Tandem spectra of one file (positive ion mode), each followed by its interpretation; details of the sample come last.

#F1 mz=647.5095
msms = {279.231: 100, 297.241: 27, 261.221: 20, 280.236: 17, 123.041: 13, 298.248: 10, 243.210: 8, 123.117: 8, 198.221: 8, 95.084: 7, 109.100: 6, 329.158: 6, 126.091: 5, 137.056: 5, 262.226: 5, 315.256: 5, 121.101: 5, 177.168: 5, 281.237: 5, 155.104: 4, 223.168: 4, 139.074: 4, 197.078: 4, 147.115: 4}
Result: Low-mass fragments fit 123.117 C9H15+, 109.100 C8H13+. No confident formula. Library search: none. Retention 4.6 min.

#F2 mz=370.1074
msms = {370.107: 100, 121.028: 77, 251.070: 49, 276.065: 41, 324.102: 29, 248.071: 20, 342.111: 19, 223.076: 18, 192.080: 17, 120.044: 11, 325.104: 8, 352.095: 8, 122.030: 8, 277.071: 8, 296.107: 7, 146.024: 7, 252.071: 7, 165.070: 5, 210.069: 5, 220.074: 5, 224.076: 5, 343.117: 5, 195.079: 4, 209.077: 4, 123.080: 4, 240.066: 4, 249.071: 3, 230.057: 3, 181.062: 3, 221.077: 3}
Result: Mass differences fit H2O to 352.095, CO to 342.111, CH2O2 to 324.102. Tentative composition C23H16NO4+. Retention 4.6 min.

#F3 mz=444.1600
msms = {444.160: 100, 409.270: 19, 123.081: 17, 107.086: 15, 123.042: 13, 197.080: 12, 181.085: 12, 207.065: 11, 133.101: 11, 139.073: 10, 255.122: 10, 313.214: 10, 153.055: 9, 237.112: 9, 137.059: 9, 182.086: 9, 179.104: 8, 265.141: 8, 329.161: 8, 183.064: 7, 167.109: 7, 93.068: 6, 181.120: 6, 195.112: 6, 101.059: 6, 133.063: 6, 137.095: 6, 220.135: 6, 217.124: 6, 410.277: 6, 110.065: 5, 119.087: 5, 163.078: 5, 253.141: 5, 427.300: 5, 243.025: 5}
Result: Low-mass fragments fit 153.055 C8H9O3+, 133.101 C10H13+. No confident formula. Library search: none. Retention 3.8 min.

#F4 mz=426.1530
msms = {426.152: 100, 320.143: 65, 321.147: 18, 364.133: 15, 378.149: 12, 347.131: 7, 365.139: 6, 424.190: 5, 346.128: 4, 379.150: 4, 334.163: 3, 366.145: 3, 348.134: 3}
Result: Mass differences fit CH4S to 378.149. Candidate ion formulas, none certain: C15H28N3O9S+ 0.08. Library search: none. Retention 3.9 min.

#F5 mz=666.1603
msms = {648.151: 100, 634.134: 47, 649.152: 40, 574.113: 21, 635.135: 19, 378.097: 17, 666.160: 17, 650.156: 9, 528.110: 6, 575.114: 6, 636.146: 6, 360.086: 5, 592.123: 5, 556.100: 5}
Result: Mass differences fit CH4O to 634.134. Tentative composition C36H28NO12+. This ion alone may not settle the call. Retention 4.5 min.

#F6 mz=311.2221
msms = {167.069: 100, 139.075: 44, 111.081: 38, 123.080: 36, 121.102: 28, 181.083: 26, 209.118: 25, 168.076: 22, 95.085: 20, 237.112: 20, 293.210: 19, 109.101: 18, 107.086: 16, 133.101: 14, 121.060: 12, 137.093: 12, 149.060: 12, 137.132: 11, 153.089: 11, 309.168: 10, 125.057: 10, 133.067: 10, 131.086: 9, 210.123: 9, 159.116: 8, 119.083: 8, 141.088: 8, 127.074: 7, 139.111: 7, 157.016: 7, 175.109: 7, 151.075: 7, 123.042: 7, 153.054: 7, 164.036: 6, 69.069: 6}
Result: Mass differences fit H2O to 293.210. The ion is C18H31O4+. A better scan would help confirm this. Retention 4.3 min.

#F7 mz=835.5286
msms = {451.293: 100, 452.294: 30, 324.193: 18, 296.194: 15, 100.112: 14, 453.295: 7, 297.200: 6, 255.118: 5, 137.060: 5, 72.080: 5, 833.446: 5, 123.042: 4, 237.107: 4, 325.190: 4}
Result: Low-mass fragments fit 137.060 C8H9O2+, 100.112 C6H14N+, 72.080 C4H10N+. No confident formula. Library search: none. Retention 4.1 min.

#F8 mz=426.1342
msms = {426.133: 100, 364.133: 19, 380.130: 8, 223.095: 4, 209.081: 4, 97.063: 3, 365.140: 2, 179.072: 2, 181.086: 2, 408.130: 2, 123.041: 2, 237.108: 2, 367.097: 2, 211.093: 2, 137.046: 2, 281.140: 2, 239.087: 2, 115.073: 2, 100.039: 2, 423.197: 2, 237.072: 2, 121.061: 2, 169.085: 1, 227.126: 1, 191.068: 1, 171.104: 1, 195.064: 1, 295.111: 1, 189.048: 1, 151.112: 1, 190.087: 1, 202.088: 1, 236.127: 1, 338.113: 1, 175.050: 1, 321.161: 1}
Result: Low-mass fragments fit 151.112 C10H15O+, 100.039 C4H6NO2+. No confident formula. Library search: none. Retention 3.1 min.

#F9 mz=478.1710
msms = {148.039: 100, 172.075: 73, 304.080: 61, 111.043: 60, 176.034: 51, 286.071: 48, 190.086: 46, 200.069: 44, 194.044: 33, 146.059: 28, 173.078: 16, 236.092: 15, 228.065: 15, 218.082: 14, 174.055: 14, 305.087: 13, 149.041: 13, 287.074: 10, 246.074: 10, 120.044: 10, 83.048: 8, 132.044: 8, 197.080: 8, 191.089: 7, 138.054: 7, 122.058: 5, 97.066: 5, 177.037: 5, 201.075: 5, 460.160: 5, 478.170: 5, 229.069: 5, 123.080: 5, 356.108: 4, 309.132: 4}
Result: Tentative composition C23H28NO10+. Retention 3.9 min.

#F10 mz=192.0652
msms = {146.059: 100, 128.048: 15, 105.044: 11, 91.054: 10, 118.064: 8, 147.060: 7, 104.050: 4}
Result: Mass differences fit CH2O2 to 146.059, CH2O2 + H2O to 128.048. C10H10NO3+; most likely C10H9NO3 as [M+H]+. No structure assigned. A better scan would help confirm this. Retention 3.1 min.

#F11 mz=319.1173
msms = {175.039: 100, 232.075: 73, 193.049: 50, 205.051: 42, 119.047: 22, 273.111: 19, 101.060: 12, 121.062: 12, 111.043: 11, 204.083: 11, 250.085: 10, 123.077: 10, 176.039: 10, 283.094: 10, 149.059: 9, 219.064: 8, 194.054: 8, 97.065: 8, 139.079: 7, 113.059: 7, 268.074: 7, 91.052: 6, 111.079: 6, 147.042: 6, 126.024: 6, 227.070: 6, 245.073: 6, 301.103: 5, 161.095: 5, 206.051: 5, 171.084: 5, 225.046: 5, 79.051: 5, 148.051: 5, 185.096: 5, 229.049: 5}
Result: Mass differences fit CH2O2 to 273.111. Fragment formulas: 273.111 C16H17O4+, 193.049 C10H9O4+, 175.039 C10H7O3+, 101.060 C5H9O2+. C17H19O6+; most likely C17H18O6 as [M+H]+. No structure assigned. Retention 3.7 min.
Structure candidates for C17H18O6 [M+H]+, most likely first: CC(=CCc1c(O)c2c(c(C)c1C=O)COC2=O)CCC(=O)O 0.10 | none of these 0.90

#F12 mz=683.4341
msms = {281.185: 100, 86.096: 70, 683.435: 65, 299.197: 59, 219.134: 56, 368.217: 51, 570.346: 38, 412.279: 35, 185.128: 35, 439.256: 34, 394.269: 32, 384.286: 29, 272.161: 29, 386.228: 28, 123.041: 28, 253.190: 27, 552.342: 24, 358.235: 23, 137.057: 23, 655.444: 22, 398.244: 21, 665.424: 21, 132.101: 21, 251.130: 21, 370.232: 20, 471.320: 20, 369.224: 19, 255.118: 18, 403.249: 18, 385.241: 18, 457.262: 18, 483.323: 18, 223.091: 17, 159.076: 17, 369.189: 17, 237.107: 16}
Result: Mass differences fit H2O to 665.424. Low-mass fragments fit 86.096 C5H12N+. Possible markers: 86.096 (leucine or isoleucine immonium). No confident formula. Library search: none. Retention 4.4 min.

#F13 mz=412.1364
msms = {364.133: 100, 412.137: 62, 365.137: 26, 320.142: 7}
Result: Mass differences fit CH4S to 364.133. Candidate ion formulas, none certain: C18H26N3O4S2+ 0.16. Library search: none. Retention 3.7 min.

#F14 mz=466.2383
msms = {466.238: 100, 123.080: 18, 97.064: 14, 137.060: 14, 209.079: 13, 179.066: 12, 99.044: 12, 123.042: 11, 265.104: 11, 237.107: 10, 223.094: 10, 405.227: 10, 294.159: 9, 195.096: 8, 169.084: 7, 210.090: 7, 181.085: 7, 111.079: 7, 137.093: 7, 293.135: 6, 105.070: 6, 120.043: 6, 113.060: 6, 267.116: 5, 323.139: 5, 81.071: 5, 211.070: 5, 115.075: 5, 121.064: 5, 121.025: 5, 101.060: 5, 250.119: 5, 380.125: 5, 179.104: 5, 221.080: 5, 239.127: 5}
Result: Low-mass fragments fit 137.060 C8H9O2+, 115.075 C6H11O2+, 105.070 C8H9+, 101.060 C5H9O2+, 99.044 C5H7O2+. No confident formula. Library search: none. Retention 4.3 min.

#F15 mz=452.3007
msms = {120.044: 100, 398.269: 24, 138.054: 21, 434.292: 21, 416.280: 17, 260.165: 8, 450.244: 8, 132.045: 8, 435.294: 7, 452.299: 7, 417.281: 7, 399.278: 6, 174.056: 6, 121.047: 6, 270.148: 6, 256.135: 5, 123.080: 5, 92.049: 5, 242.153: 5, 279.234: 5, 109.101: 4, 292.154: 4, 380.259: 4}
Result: Mass differences fit 3 H2O to 398.269. Main product ions: 398.269 C25H36NO3+, 138.054 C7H8NO2+, 120.044 C7H6NO+. Tentative composition C25H42NO6+. Retention 4.5 min.

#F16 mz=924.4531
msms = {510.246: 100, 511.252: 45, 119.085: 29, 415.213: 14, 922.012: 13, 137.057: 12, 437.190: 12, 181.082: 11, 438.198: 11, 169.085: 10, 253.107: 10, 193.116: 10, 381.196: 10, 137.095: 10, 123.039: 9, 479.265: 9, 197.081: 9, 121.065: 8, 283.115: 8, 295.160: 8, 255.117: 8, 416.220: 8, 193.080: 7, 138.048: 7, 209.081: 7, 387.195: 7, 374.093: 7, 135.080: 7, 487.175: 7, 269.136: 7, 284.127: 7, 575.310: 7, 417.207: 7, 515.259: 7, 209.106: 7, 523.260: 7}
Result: Low-mass fragments fit 121.065 C8H9O+, 119.085 C9H11+. No confident formula. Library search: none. Retention 4.6 min.

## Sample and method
Species: Volutella ciliata
Mass spectrometer: impact HD
Preparation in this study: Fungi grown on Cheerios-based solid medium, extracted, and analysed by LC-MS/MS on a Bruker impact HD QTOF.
Sample metadata: material: fungal culture extract; medium: Cheerios-based medium
Title: Metabolomic fungi samples grown on a Cheerios-based medium UPDATED
Keywords: Metabolomic, fungi, Microbes, Cheerios
MassIVE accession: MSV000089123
